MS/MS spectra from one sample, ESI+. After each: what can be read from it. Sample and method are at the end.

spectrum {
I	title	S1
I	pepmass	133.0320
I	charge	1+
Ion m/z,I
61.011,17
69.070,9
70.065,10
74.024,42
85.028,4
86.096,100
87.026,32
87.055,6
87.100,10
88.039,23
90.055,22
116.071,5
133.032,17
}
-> Mass differences fit CH2O2 to 87.026. Low-mass fragments fit 87.055 C3H7N2O+, 69.070 C5H9+. Elutes at 0.3 min.

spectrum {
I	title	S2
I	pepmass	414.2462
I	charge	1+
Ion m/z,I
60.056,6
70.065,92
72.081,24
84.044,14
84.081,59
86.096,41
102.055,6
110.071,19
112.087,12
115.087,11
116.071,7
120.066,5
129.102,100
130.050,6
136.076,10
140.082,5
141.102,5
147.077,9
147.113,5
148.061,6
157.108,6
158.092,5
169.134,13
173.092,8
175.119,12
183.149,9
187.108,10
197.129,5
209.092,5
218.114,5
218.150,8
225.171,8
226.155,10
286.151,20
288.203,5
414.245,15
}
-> Best ion formula, uncertain: C17H32N7O5+. This ion alone may not settle the call. Confidence 0.88. Elutes at 0.3 min.
Peak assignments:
414.245 precursor
288.203 C12H26N5O3+ loss of C5H6N2O2
286.151 C11H20N5O4+ loss of C6H12N2O
226.155 C11H20N3O2+ loss of C6H12N4O3
225.171 C11H21N4O+ loss of C6H11N3O4
218.150 C9H20N3O3+ loss of C8H12N4O2
218.114 C8H16N3O4+ loss of C9H16N4O
209.092 C10H13N2O3+
197.129 C10H17N2O2+
187.108 C8H15N2O3+
183.149 C10H19N2O+
175.119 C6H15N4O2+
173.092 C7H13N2O3+
169.134 C9H17N2O+
158.092 C6H12N3O2+
157.108 C6H13N4O+
148.061 C5H10NO4+
147.113 C6H15N2O2+
147.077 C5H11N2O3+
141.102 C7H13N2O+
140.082 C6H10N3O+
136.076 C8H10NO+
130.050 C5H8NO3+
129.102 C6H13N2O+
120.066 C4H10NO3+
116.071 C5H10NO2+
115.087 C5H11N2O+
112.087 C5H10N3+
110.071 C5H8N3+
102.055 C4H8NO2+
86.096 C5H12N+
84.081 C5H10N+
84.044 C4H6NO+
72.081 C4H10N+
70.065 C4H8N+

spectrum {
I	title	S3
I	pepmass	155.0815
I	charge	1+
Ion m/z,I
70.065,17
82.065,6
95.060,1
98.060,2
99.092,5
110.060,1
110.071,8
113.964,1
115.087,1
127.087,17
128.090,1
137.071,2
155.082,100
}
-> Likely Cyclo-prolylglycine, O=C1NCC(=O)N2CCCC12 or a close isomer (C7H10N2O2, [M+H]+). Class: Carboxylic acids and derivatives. Confidence 0.86. Elutes at 0.4 min.
Possible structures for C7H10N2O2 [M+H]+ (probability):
Cyclo-prolylglycine, O=C1NCC(=O)N2CCCC12 (0.86)
none of these (0.14)
Peak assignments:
155.082 precursor
137.071 C7H9N2O+ loss of H2O
127.087 C6H11N2O+ loss of CO
110.060 C6H8NO+ loss of CH3NO
99.092 C5H11N2+ loss of C2O2
98.060 C5H8NO+ loss of C2H3NO
95.060 C5H7N2+ loss of C2H4O2
82.065 C5H8N+ loss of C2H3NO2
70.065 C4H8N+ loss of C3H3NO2

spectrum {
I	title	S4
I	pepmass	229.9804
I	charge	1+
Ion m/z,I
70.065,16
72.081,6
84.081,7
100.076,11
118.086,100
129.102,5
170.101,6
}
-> Not annotated. Elutes at 0.3 min.

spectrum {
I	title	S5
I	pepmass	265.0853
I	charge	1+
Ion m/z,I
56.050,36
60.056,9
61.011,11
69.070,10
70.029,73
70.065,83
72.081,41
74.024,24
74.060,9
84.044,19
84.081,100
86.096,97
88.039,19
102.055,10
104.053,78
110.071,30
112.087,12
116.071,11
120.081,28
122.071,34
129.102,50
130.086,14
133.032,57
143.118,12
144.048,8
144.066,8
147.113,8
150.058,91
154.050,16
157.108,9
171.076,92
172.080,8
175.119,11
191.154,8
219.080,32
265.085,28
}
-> Tentatively CSCCC(NC(=O)CC(N)C(=O)O)C(=O)O or a related isomer (C9H16N2O5S, [M+H]+). Confidence 0.51. Elutes at 0.4 min.
Possible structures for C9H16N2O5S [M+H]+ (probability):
CSCCC(NC(=O)CC(N)C(=O)O)C(=O)O (0.38)
Asp-Met, CSCCC(NC(=O)C(N)CC(=O)O)C(=O)O (0.13)
Methionyl-Aspartate, CSCCC(N)C(=O)NC(CC(=O)O)C(=O)O (0.06)
none of these (0.43)
Peak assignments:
265.085 precursor
219.080 C8H15N2O3S+ loss of CH2O2
171.076 C7H11N2O3+ loss of C2H6O2S
154.050 C7H8NO3+ loss of C2H9NO2S
150.058 C5H12NO2S+ loss of C4H5NO3
147.113 C6H15N2O2+ loss of C3H2O3S
144.066 C6H10NO3+ loss of C3H7NO2S
144.048 C6H10NOS+ loss of C3H7NO4
143.118 C7H15N2O+ loss of C2H2O4S
133.032 C5H9O2S+ loss of C4H8N2O3
130.086 C6H12NO2+ loss of C3H5NO3S
129.102 C6H13N2O+ loss of C3H4O4S
120.081 C8H10N+ loss of CH7NO5S
116.071 C5H10NO2+ loss of C4H7NO3S
104.053 C4H10NS+ loss of C5H7NO5
102.055 C4H8NO2+ loss of C5H9NO3S
88.039 C3H6NO2+ loss of C6H11NO3S
86.096 C5H12N+ loss of C4H5NO5S
84.081 C5H10N+ loss of C4H7NO5S
84.044 C4H6NO+ loss of C5H11NO4S
74.060 C3H8NO+ loss of C6H9NO4S
74.024 C2H4NO2+ loss of C7H13NO3S
72.081 C4H10N+ loss of C5H7NO5S
70.065 C4H8N+ loss of C5H9NO5S
70.029 C3H4NO+ loss of C6H13NO4S
69.070 C5H9+ loss of C4H8N2O5S
61.011 C2H5S+
56.050 C3H6N+

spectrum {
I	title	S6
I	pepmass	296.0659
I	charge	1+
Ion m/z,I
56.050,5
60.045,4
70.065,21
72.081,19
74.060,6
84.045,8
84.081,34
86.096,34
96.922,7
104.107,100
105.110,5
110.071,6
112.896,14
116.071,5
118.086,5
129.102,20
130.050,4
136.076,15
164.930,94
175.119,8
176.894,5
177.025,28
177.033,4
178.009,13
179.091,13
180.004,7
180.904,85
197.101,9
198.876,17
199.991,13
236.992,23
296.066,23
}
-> Best ion formula, uncertain: C8H20KNO6P+. This ion alone may not settle the call. Much of the strong signal is not assigned to this ion. Elutes at 0.2 min.

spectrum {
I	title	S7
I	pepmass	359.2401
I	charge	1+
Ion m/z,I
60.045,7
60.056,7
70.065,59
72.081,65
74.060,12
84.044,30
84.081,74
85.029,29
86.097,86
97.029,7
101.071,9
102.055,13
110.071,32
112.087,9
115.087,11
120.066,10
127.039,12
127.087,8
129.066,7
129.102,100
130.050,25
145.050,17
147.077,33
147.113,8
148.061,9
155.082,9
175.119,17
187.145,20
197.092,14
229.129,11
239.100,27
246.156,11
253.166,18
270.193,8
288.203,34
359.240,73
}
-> Candidate ion formulas, none certain: C15H31N6O4+ (score 0.74, explains 95%). The first would be C15H30N6O4 as [M+H]+. If C15H31N6O4+: main product ions: 288.203 C12H26N5O3+, 270.193 C12H24N5O2+, 253.166 C12H21N4O2+, 246.156 C9H20N5O3+, 229.129 C9H17N4O3+, 197.092 C9H13N2O3+, 187.145 C9H19N2O2+, 175.119 C6H15N4O2+, 155.082 C7H11N2O2+, 148.061 C5H10NO4+, 147.113 C6H15N2O2+, 147.077 C5H11N2O3+, 145.050 C6H9O4+, 130.050 C5H8NO3+, 129.102 C6H13N2O+, 129.066 C5H9N2O2+, 127.087 C6H11N2O+, 127.039 C6H7O3+, 120.066 C4H10NO3+, 115.087 C5H11N2O+, 112.087 C5H10N3+, 110.071 C5H8N3+, 102.055 C4H8NO2+, 101.071 C4H9N2O+, 97.029 C5H5O2+, 86.097 C5H12N+, 85.029 C4H5O2+, 84.081 C5H10N+, 84.044 C4H6NO+, 74.060 C3H8NO+, 72.081 C4H10N+, 70.065 C4H8N+, 60.045 C2H6NO+. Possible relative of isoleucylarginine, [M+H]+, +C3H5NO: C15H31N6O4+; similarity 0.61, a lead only. Elutes at 0.4 min.

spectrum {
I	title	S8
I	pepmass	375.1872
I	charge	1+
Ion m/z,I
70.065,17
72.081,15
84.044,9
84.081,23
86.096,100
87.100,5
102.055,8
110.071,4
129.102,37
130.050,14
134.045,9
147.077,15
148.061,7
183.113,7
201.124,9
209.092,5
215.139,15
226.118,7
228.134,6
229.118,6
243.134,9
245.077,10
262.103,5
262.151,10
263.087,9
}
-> Tentatively Ile-Glu-Asn, CCC(C)C(N)C(=O)NC(CCC(=O)O)C(=O)NC(CC(N)=O)C(=O)O or a related isomer (C15H26N4O7, [M+H]+). Confidence 0.51. Elutes at 0.4 min.
Peak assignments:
263.087 C9H15N2O7+ loss of C6H12N2
262.103 C9H16N3O6+ loss of C6H11NO
245.077 C9H13N2O6+ loss of C6H14N2O
243.134 C11H19N2O4+ loss of C4H8N2O3
229.118 C10H17N2O4+ loss of C5H10N2O3
228.134 C10H18N3O3+ loss of C5H9NO4
226.118 C10H16N3O3+ loss of C5H11NO4
215.139 C10H19N2O3+ loss of C5H8N2O4
209.092 C10H13N2O3+ loss of C5H14N2O4
201.124 C9H17N2O3+ loss of C6H10N2O4
183.113 C9H15N2O2+ loss of C6H12N2O5
148.061 C5H10NO4+
147.077 C5H11N2O3+
134.045 C4H8NO4+
130.050 C5H8NO3+
129.102 C6H13N2O+
110.071 C5H8N3+
102.055 C4H8NO2+
86.096 C5H12N+
84.081 C5H10N+
84.044 C4H6NO+
72.081 C4H10N+
70.065 C4H8N+

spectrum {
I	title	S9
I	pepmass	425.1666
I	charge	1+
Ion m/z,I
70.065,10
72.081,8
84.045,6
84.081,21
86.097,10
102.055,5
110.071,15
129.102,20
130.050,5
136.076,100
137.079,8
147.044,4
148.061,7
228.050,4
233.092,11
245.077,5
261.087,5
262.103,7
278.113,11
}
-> Tentatively Tyr-Asn-Glu, NC(=O)CC(NC(=O)C(N)Cc1ccc(O)cc1)C(=O)NC(CCC(=O)O)C(=O)O or a related isomer (C18H24N4O8, [M+H]+). Confidence 0.60. Elutes at 0.4 min.
Possible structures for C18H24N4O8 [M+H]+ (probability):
Tyr-Asn-Glu, NC(=O)CC(NC(=O)C(N)Cc1ccc(O)cc1)C(=O)NC(CCC(=O)O)C(=O)O (0.60)
none of these (0.40)
Peak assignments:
278.113 C13H16N3O4+ loss of C5H9NO4
262.103 C9H16N3O6+ loss of C9H9NO2
261.087 C13H13N2O4+ loss of C5H12N2O4
245.077 C9H13N2O6+ loss of C9H12N2O2
233.092 C12H13N2O3+ loss of C6H12N2O5
228.050 C9H10NO6+ loss of C9H15N3O2
148.061 C5H10NO4+
147.044 C9H7O2+
136.076 C8H10NO+
130.050 C5H8NO3+
129.102 C6H13N2O+
110.071 C5H8N3+
102.055 C4H8NO2+
86.097 C5H12N+
84.081 C5H10N+
84.045 C4H6NO+
72.081 C4H10N+
70.065 C4H8N+

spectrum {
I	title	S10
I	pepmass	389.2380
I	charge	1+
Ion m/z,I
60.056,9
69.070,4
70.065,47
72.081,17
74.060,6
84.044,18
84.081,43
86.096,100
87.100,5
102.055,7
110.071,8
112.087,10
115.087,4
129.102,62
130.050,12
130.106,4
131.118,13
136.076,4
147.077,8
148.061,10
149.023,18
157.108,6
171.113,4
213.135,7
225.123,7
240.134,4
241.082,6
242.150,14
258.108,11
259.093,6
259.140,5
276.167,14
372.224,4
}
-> Tentatively Lys-Glu-Ile, CCC(C)C(NC(=O)C(CCC(=O)O)NC(=O)C(N)CCCCN)C(=O)O or a related isomer (C17H32N4O6, [M+H]+). Confidence 0.51. Elutes at 0.4 min.
Peak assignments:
259.140 C10H19N4O4+ loss of C7H14O2
259.093 C10H15N2O6+ loss of C7H18N2
258.108 C10H16N3O5+ loss of C7H17NO
242.150 C11H20N3O3+ loss of C6H13NO3
240.134 C11H18N3O3+ loss of C6H15NO3
225.123 C11H17N2O3+ loss of C6H16N2O3
213.135 C9H17N4O2+ loss of C8H16O4
171.113 C8H15N2O2+
157.108 C6H13N4O+
149.023 C8H5O3+
148.061 C5H10NO4+
147.077 C5H11N2O3+
136.076 C8H10NO+
131.118 C6H15N2O+
130.050 C5H8NO3+
129.102 C6H13N2O+
115.087 C5H11N2O+
112.087 C5H10N3+
110.071 C5H8N3+
102.055 C4H8NO2+
86.096 C5H12N+
84.081 C5H10N+
84.044 C4H6NO+
74.060 C3H8NO+
72.081 C4H10N+
70.065 C4H8N+
69.070 C5H9+

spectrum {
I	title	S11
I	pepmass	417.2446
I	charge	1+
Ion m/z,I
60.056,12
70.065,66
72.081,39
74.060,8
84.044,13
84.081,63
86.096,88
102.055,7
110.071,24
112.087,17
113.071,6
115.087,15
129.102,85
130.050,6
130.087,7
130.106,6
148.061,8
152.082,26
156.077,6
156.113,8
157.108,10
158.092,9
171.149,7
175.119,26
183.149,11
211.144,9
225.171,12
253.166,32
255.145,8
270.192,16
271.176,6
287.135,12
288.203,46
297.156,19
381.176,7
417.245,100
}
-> Tentatively Ile-Arg-Glu, CCC(C)C(N)C(=O)NC(CCCN=C(N)N)C(=O)NC(CCC(=O)O)C(=O)O or a related isomer (C17H32N6O6, [M+H]+). Confidence 0.51. Elutes at 0.3 min.
Peak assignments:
417.245 precursor
297.156 C13H21N4O4+ loss of C4H12N2O2
288.203 C12H26N5O3+ loss of C5H7NO3
287.135 C11H19N4O5+ loss of C6H14N2O
271.176 C12H23N4O3+ loss of C5H10N2O3
270.192 C12H24N5O2+ loss of C5H9NO4
255.145 C11H19N4O3+ loss of C6H14N2O3
225.171 C11H21N4O+ loss of C6H12N2O5
211.144 C11H19N2O2+
183.149 C10H19N2O+
175.119 C6H15N4O2+
171.149 C9H19N2O+
158.092 C6H12N3O2+
157.108 C6H13N4O+
156.113 C7H14N3O+
156.077 C6H10N3O2+
152.082 C7H10N3O+
148.061 C5H10NO4+
130.087 C6H12NO2+
130.050 C5H8NO3+
129.102 C6H13N2O+
115.087 C5H11N2O+
113.071 C5H9N2O+
112.087 C5H10N3+
110.071 C5H8N3+
102.055 C4H8NO2+
86.096 C5H12N+
84.081 C5H10N+
84.044 C4H6NO+
74.060 C3H8NO+
72.081 C4H10N+
70.065 C4H8N+

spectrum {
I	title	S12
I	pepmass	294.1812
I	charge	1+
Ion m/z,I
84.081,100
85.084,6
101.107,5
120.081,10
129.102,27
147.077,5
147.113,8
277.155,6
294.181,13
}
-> Tentatively Lysylphenylalanine, NCCCCC(N)C(=O)NC(Cc1ccccc1)C(=O)O or a related isomer (C15H23N3O3, [M+H]+). Confidence 0.58. Elutes at 0.4 min.
Possible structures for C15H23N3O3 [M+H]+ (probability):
Lysylphenylalanine, NCCCCC(N)C(=O)NC(Cc1ccccc1)C(=O)O (0.58)
phenylalanyllysine, NCCCCC(NC(=O)C(N)Cc1ccccc1)C(=O)O (0.06)
none of these (0.36)
Peak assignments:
294.181 precursor
277.155 C15H21N2O3+ loss of NH3
147.113 C6H15N2O2+ loss of C9H9NO
147.077 C5H11N2O3+ loss of C10H13N
129.102 C6H13N2O+ loss of C9H11NO2
120.081 C8H10N+ loss of C7H14N2O3
101.107 C5H13N2+ loss of C10H11NO3
84.081 C5H10N+

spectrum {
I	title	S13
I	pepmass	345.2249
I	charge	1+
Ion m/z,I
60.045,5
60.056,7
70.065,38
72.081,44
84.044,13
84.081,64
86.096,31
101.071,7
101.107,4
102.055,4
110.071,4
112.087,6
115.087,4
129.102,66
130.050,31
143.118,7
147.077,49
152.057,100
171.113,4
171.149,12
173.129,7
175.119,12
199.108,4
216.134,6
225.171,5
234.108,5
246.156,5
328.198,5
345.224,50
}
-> C14H29N6O4+; most likely C14H28N6O4 as [M+H]+. No structure assigned. This scan alone may not settle the call. Confidence 0.89. Elutes at 0.3 min.
Peak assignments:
345.224 precursor
328.198 C14H26N5O4+ loss of NH3
246.156 C9H20N5O3+ loss of C5H9NO
225.171 C11H21N4O+ loss of C3H8N2O3
216.134 C9H18N3O3+ loss of C5H11N3O
199.108 C9H15N2O3+ loss of C5H14N4O
175.119 C6H15N4O2+ loss of C8H14N2O2
173.129 C8H17N2O2+ loss of C6H12N4O2
171.149 C9H19N2O+ loss of C5H10N4O3
171.113 C8H15N2O2+ loss of C6H14N4O2
152.057 C5H6N5O+ loss of C9H23NO3
147.077 C5H11N2O3+ loss of C9H18N4O
143.118 C7H15N2O+
130.050 C5H8NO3+
129.102 C6H13N2O+
115.087 C5H11N2O+
112.087 C5H10N3+
110.071 C5H8N3+
102.055 C4H8NO2+
101.107 C5H13N2+
101.071 C4H9N2O+
86.096 C5H12N+
84.081 C5H10N+
84.044 C4H6NO+
72.081 C4H10N+
70.065 C4H8N+
60.045 C2H6NO+

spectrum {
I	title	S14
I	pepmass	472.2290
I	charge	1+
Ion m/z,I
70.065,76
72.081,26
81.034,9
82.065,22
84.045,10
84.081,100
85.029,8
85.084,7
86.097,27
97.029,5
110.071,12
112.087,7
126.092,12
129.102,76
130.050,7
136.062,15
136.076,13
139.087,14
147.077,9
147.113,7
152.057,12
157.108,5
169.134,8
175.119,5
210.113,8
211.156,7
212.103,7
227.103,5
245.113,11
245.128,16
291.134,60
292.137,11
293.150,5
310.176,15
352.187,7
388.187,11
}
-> Mass differences fit C6H10O5 to 310.176. Low-mass fragments fit 169.134 C9H17N2O+, 157.108 C6H13N4O+, 147.113 C6H15N2O2+, 147.077 C5H11N2O3+, 139.087 C7H11N2O+, 136.076 C8H10NO+, 136.062 C5H6N5+, 130.050 C5H8NO3+, 129.102 C6H13N2O+, 126.092 C7H12NO+, 112.087 C5H10N3+, 110.071 C5H8N3+, 97.029 C5H5O2+, 86.097 C5H12N+, 85.029 C4H5O2+, 84.081 C5H10N+, 84.045 C4H6NO+, 82.065 C5H8N+, 81.034 C5H5O+, 72.081 C4H10N+, 70.065 C4H8N+. Possible markers: 136.062 (protonated adenine), 86.097 (leucine or isoleucine immonium), 84.081 (lysine or pipecolate immonium). Elutes at 0.4 min.

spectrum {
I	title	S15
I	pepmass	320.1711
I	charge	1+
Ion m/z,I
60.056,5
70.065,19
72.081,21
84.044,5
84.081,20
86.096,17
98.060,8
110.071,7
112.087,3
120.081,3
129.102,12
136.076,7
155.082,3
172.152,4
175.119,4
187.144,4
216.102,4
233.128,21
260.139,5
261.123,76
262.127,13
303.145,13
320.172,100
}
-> Likely N=C(N)NCCCC1NC(=O)C(Cc2ccc(O)cc2)NC1=O or a close isomer (C15H21N5O3, [M+H]+). Confidence 0.71. Elutes at 0.4 min.
Possible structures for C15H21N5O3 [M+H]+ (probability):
N=C(N)NCCCC1NC(=O)C(Cc2ccc(O)cc2)NC1=O (0.71)
none of these (0.29)
Peak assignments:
320.172 precursor
303.145 C15H19N4O3+ loss of NH3
261.123 C14H17N2O3+ loss of CH5N3
260.139 C14H18N3O2+ loss of CH4N2O
233.128 C13H17N2O2+ loss of C2H5N3O
216.102 C13H14NO2+ loss of C2H8N4O
187.144 C9H19N2O2+ loss of C6H3N3O
175.119 C6H15N4O2+ loss of C9H7NO
155.082 C7H11N2O2+ loss of C8H11N3O
136.076 C8H10NO+ loss of C7H12N4O2
129.102 C6H13N2O+ loss of C9H9N3O2
120.081 C8H10N+
112.087 C5H10N3+
110.071 C5H8N3+
98.060 C5H8NO+
86.096 C5H12N+
84.081 C5H10N+
84.044 C4H6NO+
72.081 C4H10N+
70.065 C4H8N+

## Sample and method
Sample origin: Enterococcus faecalis
Acquired on: Q Exactive
Study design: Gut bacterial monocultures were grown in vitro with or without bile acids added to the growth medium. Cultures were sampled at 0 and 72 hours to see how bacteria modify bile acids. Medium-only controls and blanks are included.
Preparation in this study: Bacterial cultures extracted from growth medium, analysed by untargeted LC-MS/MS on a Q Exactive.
Time: 0 h
Strain: G000007785 | Enterococcus faecalis TX0104
Treatment: bile acids added
Material: bacterial culture
Dataset: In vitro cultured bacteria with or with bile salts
